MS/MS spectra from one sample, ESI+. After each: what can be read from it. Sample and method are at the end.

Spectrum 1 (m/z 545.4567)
tall, above 40% of base peak: m/z 67.0549 [C5H7+], 69.0704 [C5H9+], 81.0704 [C6H9+], 95.0860 [C7H11+], 109.1015 [C8H13+], 545.4568 [C35H61O4+ (precursor)]
medium, 10-40%: m/z 55.0549 [C4H7+], 57.0705 [C4H9+], 79.0548 [C6H7+], 83.0861 [C6H11+], 91.0547 [C7H7+], 93.0703 [C7H9+], 97.1017 [C7H13+], 105.0702 [C8H9+], 107.0859 [C8H11+], 119.0858 [C9H11+], 121.1014 [C9H13+], 123.1170 [C9H15+], 133.1015 [C10H13+], 135.1169 [C10H15+], 137.1326 [C10H17+], 149.1327 [C11H17+], 471.4220 [C32H55O2+ (C3H6O2 lost)], 489.4292
short, below 10%: m/z 71.0862 [C5H11+], 85.1016 [C6H13+], 97.0653 [C6H9O+], 111.1172 [C8H15+], 131.0856 [C10H11+], 147.1171 [C11H15+], 151.1482 [C11H19+], 159.1168 [C12H15+], 161.1327 [C12H17+], 163.1487 [C12H19+], 175.1487 [C13H19+], 235.2049
Assignment: Tentative composition C35H61O4+. It comes off at 807 s.

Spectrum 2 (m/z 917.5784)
tall, above 40% of base peak: m/z 503.2447, 551.2668 [C33H35N4O4+], 565.2441, 639.2809
medium, 10-40%: m/z 218.0308 [C7H8NO7+], 465.2293, 479.2441 [C29H35O6+], 521.2527 [C29H35N3O6+•], 537.2477 [C29H35N3O7+•], 547.2364 [C33H31N4O4+], 552.2747, 579.2605 [C34H35N4O5+], 607.2515
short, below 10%: m/z 90.0424, 241.7695, 303.3195, 322.3659, 480.2502, 493.2575, 519.2349, 606.2498 [C37H36NO7+], 830.5646
Assignment: Tentative composition C56H77N4O7+. It comes off at 816 s.
Candidates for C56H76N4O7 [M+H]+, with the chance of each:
- 27% C=Cc1c(C)c2cc3nc(c4c5nc(cc6[nH]c(cc1[nH]2)c(C)c6CC)C(C)=C5C(=O)OC4(OC)C(=O)OC)C(CCC(=O)OCC=C(C)CCCC(C)CCCC(C)CCCC(C)C)C3C
- 4% C=Cc1c2[nH]c(c1C)C=C1N=C(C(=C(O)C(=O)OC)C3=NC(=CC4=NC(=C2)C(C)=C4CC)C(C)=C3C(=O)OC)C(CCC(=O)OCC=C(C)CCCC(C)CCCC(C)CCCC(C)C)C1C
- 69% other

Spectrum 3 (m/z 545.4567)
tall, above 40% of base peak: m/z 67.0549 [C5H7+], 81.0704 [C6H9+], 95.0860 [C7H11+], 109.1015 [C8H13+], 545.4561 [C35H61O4+ (precursor)]
medium, 10-40%: m/z 55.0549 [C4H7+], 57.0707 [C4H9+], 69.0705 [C5H9+], 79.0549 [C6H7+], 83.0861 [C6H11+], 91.0548 [C7H7+], 93.0703 [C7H9+], 97.1015 [C7H13+], 107.0859 [C8H11+], 119.0856 [C9H11+], 121.1013 [C9H13+], 123.1169 [C9H15+], 133.1011 [C10H13+], 135.1169 [C10H15+], 137.1321 [C10H17+], 147.1165 [C11H15+], 149.1330 [C11H17+], 489.4322 [C32H57O3+ (C3H4O lost)]
short, below 10%: m/z 71.0861 [C5H11+], 97.0655 [C6H9O+], 99.0809 [C6H11O+], 105.0703 [C8H9+], 131.0857 [C10H11+], 145.1018 [C11H13+], 159.1170 [C12H15+], 161.1324 [C12H17+], 175.1471, 217.1948 [C16H25+], 235.2054 [C16H27O+], 303.3164, 471.4195
Assignment: Tentative composition C35H61O4+. It comes off at 819 s.

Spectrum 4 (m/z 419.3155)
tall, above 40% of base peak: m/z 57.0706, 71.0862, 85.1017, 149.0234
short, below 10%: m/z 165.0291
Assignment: Fragments with one fitting formula: 149.0234 C8H5O3+, 85.1017 C6H13+, 71.0862 C5H11+. Commonly read as 149.0234 (phthalate), though other structures fit. It comes off at 821 s.

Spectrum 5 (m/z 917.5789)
tall, above 40% of base peak: m/z 503.2428 [C29H33N3O5+•], 551.2652 [C30H37N3O7+•], 552.2745, 565.2435, 579.2606 [C34H35N4O5+], 639.2852 [C36H39N4O7+]
medium, 10-40%: m/z 219.9738, 465.2266 [C26H31N3O5+•], 479.2462 [C30H31N4O2+], 521.2520, 537.2495 [C29H35N3O7+•], 547.2321 [C30H33N3O7+•], 607.2516
short, below 10%: m/z 74.9704, 78.0335 [C5H4N+], 84.9344, 353.6866, 397.2929 [C18H41N2O7+], 465.3560 [C23H49N2O7+], 471.7222, 480.2499, 491.2021 [C36H27O2+], 492.2581, 493.2609, 551.1711, 580.2657, 606.2448, 612.0453, 830.5615, 885.5387, 917.5662
Assignment: Tentative composition C56H77N4O7+. It comes off at 821 s.
Candidates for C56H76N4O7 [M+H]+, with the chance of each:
- 27% C=Cc1c(C)c2cc3nc(c4c5nc(cc6[nH]c(cc1[nH]2)c(C)c6CC)C(C)=C5C(=O)OC4(OC)C(=O)OC)C(CCC(=O)OCC=C(C)CCCC(C)CCCC(C)CCCC(C)C)C3C
- 4% C=Cc1c2[nH]c(c1C)C=C1N=C(C(=C(O)C(=O)OC)C3=NC(=CC4=NC(=C2)C(C)=C4CC)C(C)=C3C(=O)OC)C(CCC(=O)OCC=C(C)CCCC(C)CCCC(C)CCCC(C)C)C1C
- 69% other

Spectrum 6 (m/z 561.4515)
tall, above 40% of base peak: m/z 67.0548 [C5H7+], 69.0705 [C5H9+], 81.0704 [C6H9+], 93.0703 [C7H9+], 95.0860 [C7H11+], 109.1015 [C8H13+], 121.1014 [C9H13+], 135.1169 [C10H15+], 561.4517 [C35H61O5+ (precursor)]
medium, 10-40%: m/z 55.0549 [C4H7+], 57.0705 [C4H9+], 79.0547 [C6H7+], 83.0861 [C6H11+], 91.0548 [C7H7+], 97.1016 [C7H13+], 105.0702 [C8H9+], 107.0858 [C8H11+], 119.0858 [C9H11+], 123.1170 [C9H15+], 131.0855 [C10H11+], 133.1013 [C10H13+], 137.1324 [C10H17+], 145.1011 [C11H13+], 147.1169 [C11H15+], 149.1324 [C11H17+], 159.1168 [C12H15+], 161.1326 [C12H17+], 163.1483 [C12H19+], 173.1326 [C13H17+], 175.1485 [C13H19+], 187.1483 [C14H19+], 233.1897 [C16H25O+], 311.2571, 469.4030, 487.4157 [C32H55O3+ (C3H6O2 lost)], 543.4399
Assignment: C35H61O5+; most likely C35H60O5 as [M+H]+. No structure assigned. Likely class: Glycerolipids. It comes off at 826 s.

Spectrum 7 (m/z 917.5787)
tall, above 40% of base peak: m/z 503.2430, 551.2653 [C33H35N4O4+], 565.2454 [C33H33N4O5+], 579.2590
medium, 10-40%: m/z 465.2276, 479.2429, 521.2561, 537.2477 [C29H35N3O7+•], 547.2342 [C33H31N4O4+], 552.2750, 607.2527, 639.2822 [C36H39N4O7+]
short, below 10%: m/z 480.2447, 491.2028 [C36H27O2+], 493.2566, 501.2275, 519.2310 [C33H31N2O4+], 606.2462, 621.2780, 885.5424, 917.5765 [C56H77N4O7+ (precursor)]
Assignment: Tentative composition C56H77N4O7+. It comes off at 827 s.
Candidates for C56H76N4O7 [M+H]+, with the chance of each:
- 27% C=Cc1c(C)c2cc3nc(c4c5nc(cc6[nH]c(cc1[nH]2)c(C)c6CC)C(C)=C5C(=O)OC4(OC)C(=O)OC)C(CCC(=O)OCC=C(C)CCCC(C)CCCC(C)CCCC(C)C)C3C
- 4% C=Cc1c2[nH]c(c1C)C=C1N=C(C(=C(O)C(=O)OC)C3=NC(=CC4=NC(=C2)C(C)=C4CC)C(C)=C3C(=O)OC)C(CCC(=O)OCC=C(C)CCCC(C)CCCC(C)CCCC(C)C)C1C
- 69% other

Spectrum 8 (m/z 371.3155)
tall, above 40% of base peak: m/z 91.0579, 101.0601 [C5H9O2+], 111.0444 [C6H7O2+], 129.0548 [C6H9O3+], 147.0650 [C6H11O4+], 285.0092
medium, 10-40%: m/z 57.0706 [C4H9+], 71.0861 [C5H11+], 73.0475
short, below 10%: m/z 55.0548 [C4H7+], 56.8959, 83.0497 [C5H7O+], 268.9792, 299.0585, 303.0211
Assignment: [M+H]+ of C22H42O4; best candidate, uncertain: Di(2-ethylhexyl) adipate, CCCCC(CC)COC(=O)CCCCC(=O)OCC(CC)CCCC. Likely class: Fatty Acyls. It comes off at 828 s.
Candidates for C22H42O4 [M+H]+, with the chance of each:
- 61% Di(2-ethylhexyl) adipate, CCCCC(CC)COC(=O)CCCCC(=O)OCC(CC)CCCC
- 13% Dioctyl adipate, CCCCCCCCOC(=O)CCCCC(=O)OCCCCCCCC
- 26% other

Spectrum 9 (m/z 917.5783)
tall, above 40% of base peak: m/z 503.2441 [C31H35O6+], 551.2655 [C33H35N4O4+], 565.2450 [C33H33N4O5+], 579.2581
medium, 10-40%: m/z 465.2279 [C28H33O6+], 479.2452, 491.2074 [C29H31O7+], 521.2548, 537.2477 [C29H35N3O7+•], 547.2330 [C30H33N3O7+•], 552.2707, 607.2516, 639.2816 [C36H39N4O7+]
short, below 10%: m/z 168.9272, 457.9565, 480.2520, 493.2599, 519.2361, 535.2626, 551.1698, 580.2648, 606.2445, 621.2704, 830.5659, 858.5833 [C55H76N3O5+ (CHNO2 lost)], 885.5466
Assignment: Tentative composition C56H77N4O7+. It comes off at 833 s.
Candidates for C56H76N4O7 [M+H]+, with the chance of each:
- 27% C=Cc1c(C)c2cc3nc(c4c5nc(cc6[nH]c(cc1[nH]2)c(C)c6CC)C(C)=C5C(=O)OC4(OC)C(=O)OC)C(CCC(=O)OCC=C(C)CCCC(C)CCCC(C)CCCC(C)C)C3C
- 4% C=Cc1c2[nH]c(c1C)C=C1N=C(C(=C(O)C(=O)OC)C3=NC(=CC4=NC(=C2)C(C)=C4CC)C(C)=C3C(=O)OC)C(CCC(=O)OCC=C(C)CCCC(C)CCCC(C)CCCC(C)C)C1C
- 69% other

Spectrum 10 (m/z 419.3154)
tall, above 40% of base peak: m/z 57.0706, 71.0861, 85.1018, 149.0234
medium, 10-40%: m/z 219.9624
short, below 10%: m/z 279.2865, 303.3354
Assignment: Fragments with one fitting formula: 149.0234 C8H5O3+, 85.1018 C6H13+, 71.0861 C5H11+. Commonly read as 149.0234 (phthalate), though other structures fit. It comes off at 833 s.

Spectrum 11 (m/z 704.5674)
tall, above 40% of base peak: m/z 284.2952 [C18H38NO+], 524.5045 [C33H66NO3+]
medium, 10-40%: m/z 60.0450 [C2H6NO+], 81.0706 [C6H9+], 83.0858 [C6H11+], 95.0859 [C7H11+], 97.1011 [C7H13+], 258.2428 [C15H32NO2+], 266.2846 [C18H36N+], 506.4920
short, below 10%: m/z 55.0548 [C4H7+], 57.0706 [C4H9+], 67.0547 [C5H7+], 69.0703 [C5H9+], 70.0658 [C4H8N+], 109.1014 [C8H13+], 254.2840, 284.2624, 510.4887 [C32H64NO3+], 522.7826, 524.4163 [C27H58NO8+]
Assignment: Tentatively the lipid HexCer 33:0;O3 (C39H77NO9, [M+H]+). It comes off at 836 s.

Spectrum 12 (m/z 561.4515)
tall, above 40% of base peak: m/z 67.0549 [C5H7+], 69.0705 [C5H9+], 81.0704 [C6H9+], 93.0704 [C7H9+], 95.0860 [C7H11+], 109.1014 [C8H13+], 121.1013 [C9H13+], 135.1171 [C10H15+], 561.4523 [C35H61O5+ (precursor)]
medium, 10-40%: m/z 55.0549 [C4H7+], 57.0705 [C4H9+], 79.0548 [C6H7+], 83.0861 [C6H11+], 91.0547 [C7H7+], 97.1016 [C7H13+], 105.0699 [C8H9+], 107.0860 [C8H11+], 119.0858 [C9H11+], 123.1169 [C9H15+], 131.0854 [C10H11+], 133.1012 [C10H13+], 137.1320 [C10H17+], 145.1010 [C11H13+], 147.1166 [C11H15+], 149.1322 [C11H17+], 159.1161, 161.1322 [C12H17+], 163.1485 [C12H19+], 173.1322 [C13H17+], 175.1482 [C13H19+], 233.1891, 469.4055 [C32H53O2+ (C3H8O3 lost)], 487.4135, 543.4447
short, below 10%: m/z 187.1488 [C14H19+], 311.2602
Assignment: C35H61O5+; most likely C35H60O5 as [M+H]+. No structure assigned. Likely class: Glycerolipids. It comes off at 837 s.

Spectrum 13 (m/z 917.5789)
tall, above 40% of base peak: m/z 503.2433, 551.2654 [C33H35N4O4+], 565.2449 [C33H33N4O5+], 579.2593
medium, 10-40%: m/z 217.2187, 465.2286, 479.2480 [C32H33NO3+•], 491.2072 [C29H31O7+], 521.2546 [C31H37O7+], 537.2448, 547.2319 [C30H33N3O7+•], 552.2745 [C33H36N4O4+•], 607.2570 [C35H35N4O6+], 639.2828 [C36H39N4O7+]
short, below 10%: m/z 303.3228, 480.2491, 492.8824, 493.2558, 519.2404, 580.2676, 606.2467, 621.2778, 799.5413, 830.5728, 885.5461, 917.5692
Assignment: Tentative composition C56H77N4O7+. It comes off at 838 s.
Candidates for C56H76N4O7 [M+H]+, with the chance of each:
- 27% C=Cc1c(C)c2cc3nc(c4c5nc(cc6[nH]c(cc1[nH]2)c(C)c6CC)C(C)=C5C(=O)OC4(OC)C(=O)OC)C(CCC(=O)OCC=C(C)CCCC(C)CCCC(C)CCCC(C)C)C3C
- 4% C=Cc1c2[nH]c(c1C)C=C1N=C(C(=C(O)C(=O)OC)C3=NC(=CC4=NC(=C2)C(C)=C4CC)C(C)=C3C(=O)OC)C(CCC(=O)OCC=C(C)CCCC(C)CCCC(C)CCCC(C)C)C1C
- 69% other

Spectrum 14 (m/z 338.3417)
tall, above 40% of base peak: m/z 57.0706 [C4H9+], 69.0706 [C5H9+], 71.0862 [C5H11+], 81.0706 [C6H9+], 83.0861 [C6H11+], 95.0860 [C7H11+], 97.1017 [C7H13+]
medium, 10-40%: m/z 55.0549 [C4H7+], 67.0548 [C5H7+], 79.0548 [C6H7+], 85.1017 [C6H13+], 86.0608 [C4H8NO+], 93.0706 [C7H9+], 97.0651 [C6H9O+], 100.0761 [C5H10NO+], 107.0861 [C8H11+], 109.1016 [C8H13+], 111.0807 [C7H11O+], 111.1173 [C8H15+], 114.0918 [C6H12NO+], 121.1012 [C9H13+], 123.1171 [C9H15+], 125.0965 [C8H13O+], 125.1328 [C9H17+], 128.1072 [C7H14NO+], 135.1170 [C10H15+], 149.1329 [C11H17+], 163.1484 [C12H19+], 216.9701, 216.9965, 303.3071, 321.3160 [C22H41O+ (NH3 lost)], 338.3411 [C22H44NO+ (precursor)]
short, below 10%: m/z 139.1127 [C9H15O+], 142.1229 [C8H16NO+], 153.1273 [C10H17O+]
Assignment: C22H44NO+; most likely C22H43NO as [M+H]+. No structure assigned. Likely class: Fatty Acyls. It comes off at 843 s.

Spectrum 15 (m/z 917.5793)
tall, above 40% of base peak: m/z 503.2448, 551.2656 [C33H35N4O4+], 579.2619 [C34H35N4O5+]
medium, 10-40%: m/z 465.2296, 479.2407, 521.2568 [C32H33N4O3+], 537.2473 [C29H35N3O7+•], 552.2719, 565.2441, 607.2546, 639.2822 [C36H39N4O7+], 885.5474
short, below 10%: m/z 480.2517 [C27H34N3O5+], 491.2092, 493.2595 [C30H37O6+], 501.2260, 519.2390 [C31H35O7+], 535.2655, 547.2305, 606.2446, 621.2699, 830.5716, 917.5692
Assignment: Tentative composition C56H77N4O7+. It comes off at 844 s.
Candidates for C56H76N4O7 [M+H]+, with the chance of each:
- 27% C=Cc1c(C)c2cc3nc(c4c5nc(cc6[nH]c(cc1[nH]2)c(C)c6CC)C(C)=C5C(=O)OC4(OC)C(=O)OC)C(CCC(=O)OCC=C(C)CCCC(C)CCCC(C)CCCC(C)C)C3C
- 4% C=Cc1c2[nH]c(c1C)C=C1N=C(C(=C(O)C(=O)OC)C3=NC(=CC4=NC(=C2)C(C)=C4CC)C(C)=C3C(=O)OC)C(CCC(=O)OCC=C(C)CCCC(C)CCCC(C)CCCC(C)C)C1C
- 69% other

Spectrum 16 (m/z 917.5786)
tall, above 40% of base peak: m/z 503.2446, 551.2656 [C33H35N4O4+], 565.2432, 579.2616 [C34H35N4O5+], 639.2826 [C36H39N4O7+]
medium, 10-40%: m/z 465.2288, 479.2438 [C29H35O6+], 521.2564, 547.2321 [C30H33N3O7+•], 552.2729 [C30H38N3O7+], 607.2586, 885.5518
short, below 10%: m/z 69.0706 [C5H9+], 221.9934, 477.2704, 480.2498 [C27H34N3O5+], 491.2037, 493.2574, 519.2389 [C31H35O7+], 537.2474, 606.2432, 830.5577, 917.5662
Assignment: Tentative composition C56H77N4O7+. It comes off at 855 s.
Candidates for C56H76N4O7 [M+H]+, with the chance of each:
- 27% C=Cc1c(C)c2cc3nc(c4c5nc(cc6[nH]c(cc1[nH]2)c(C)c6CC)C(C)=C5C(=O)OC4(OC)C(=O)OC)C(CCC(=O)OCC=C(C)CCCC(C)CCCC(C)CCCC(C)C)C3C
- 4% C=Cc1c2[nH]c(c1C)C=C1N=C(C(=C(O)C(=O)OC)C3=NC(=CC4=NC(=C2)C(C)=C4CC)C(C)=C3C(=O)OC)C(CCC(=O)OCC=C(C)CCCC(C)CCCC(C)CCCC(C)C)C1C
- 69% other

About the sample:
Species: Stanieria cyanosphaera SAG 33.87
Mass spectrometer: Q Exactive HF
Sample metadata: material: cell pellet; extract: 80% methanol; setting: shaking flask culture
Dataset: Non-targeted metabolomics with extracts of 20 cyanobacterial strains - contribution to microbeMASST
Repository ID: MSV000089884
